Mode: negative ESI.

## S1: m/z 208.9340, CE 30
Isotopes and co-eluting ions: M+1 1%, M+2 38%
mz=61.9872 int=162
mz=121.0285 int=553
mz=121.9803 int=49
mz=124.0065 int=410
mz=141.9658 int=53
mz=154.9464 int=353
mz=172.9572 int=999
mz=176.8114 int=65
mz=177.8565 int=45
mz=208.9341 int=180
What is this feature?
Reads as metal adduct ion. RT = 20.4 min

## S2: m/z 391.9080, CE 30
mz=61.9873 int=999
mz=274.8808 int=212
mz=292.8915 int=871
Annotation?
Reads as inorganic or metal-containing ion. RT = 20.4 min

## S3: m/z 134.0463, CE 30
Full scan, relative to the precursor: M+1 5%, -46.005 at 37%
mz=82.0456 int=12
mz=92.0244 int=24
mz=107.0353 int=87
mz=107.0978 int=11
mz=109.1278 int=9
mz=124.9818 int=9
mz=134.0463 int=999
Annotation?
The ion is C5H4N5-. This scan alone may not settle the call. RT = 20.4 min.
Assigned peaks: m/z 92.0244 C4H2N3- (loss of CH2N2) | m/z 107.0353 C4H3N4- (loss of HCN) | m/z 134.0463 C5H4N5- precursor

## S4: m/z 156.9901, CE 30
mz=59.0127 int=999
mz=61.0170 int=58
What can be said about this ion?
Neutral losses: H3PO4 to 59.0127. No confident formula. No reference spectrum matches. The spectrum may be mixed. RT = 20.4 min

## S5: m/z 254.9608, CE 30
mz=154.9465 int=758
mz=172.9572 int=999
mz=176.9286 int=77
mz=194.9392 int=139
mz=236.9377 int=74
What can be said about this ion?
Reads as inorganic or metal-containing ion. The spectrum may be mixed. RT = 20.4 min

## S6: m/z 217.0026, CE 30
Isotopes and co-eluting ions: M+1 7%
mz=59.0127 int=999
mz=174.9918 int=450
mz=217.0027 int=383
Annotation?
Neutral losses: C2H2O to 174.9918. Ranked ion formulas (unconfirmed): C4H11O6P2- (81% of fragment height); C5H5N4O4S- (81% of fragment height). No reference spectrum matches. RT = 20.4 min

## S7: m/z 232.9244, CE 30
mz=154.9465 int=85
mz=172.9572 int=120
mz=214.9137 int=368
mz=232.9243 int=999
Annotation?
Reads as inorganic or metal-containing ion. RT = 20.4 min

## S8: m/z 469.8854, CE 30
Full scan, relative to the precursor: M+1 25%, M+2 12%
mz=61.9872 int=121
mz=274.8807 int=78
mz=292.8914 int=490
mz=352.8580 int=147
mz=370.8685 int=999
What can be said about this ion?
Reads as inorganic or metal-containing ion. RT = 20.5 min

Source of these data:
Source: Mus musculus
MS platform: Thermo Q Exactive HF-X Orbitrap
Study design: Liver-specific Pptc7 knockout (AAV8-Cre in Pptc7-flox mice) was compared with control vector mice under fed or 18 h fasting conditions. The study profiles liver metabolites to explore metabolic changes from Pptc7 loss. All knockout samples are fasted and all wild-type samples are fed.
Treatment: fed (control)
Material: Liver
Extract: acetonitrile/methanol/water 4/4/2
Genotype: wild type
Method: HILIC negative mode
Project: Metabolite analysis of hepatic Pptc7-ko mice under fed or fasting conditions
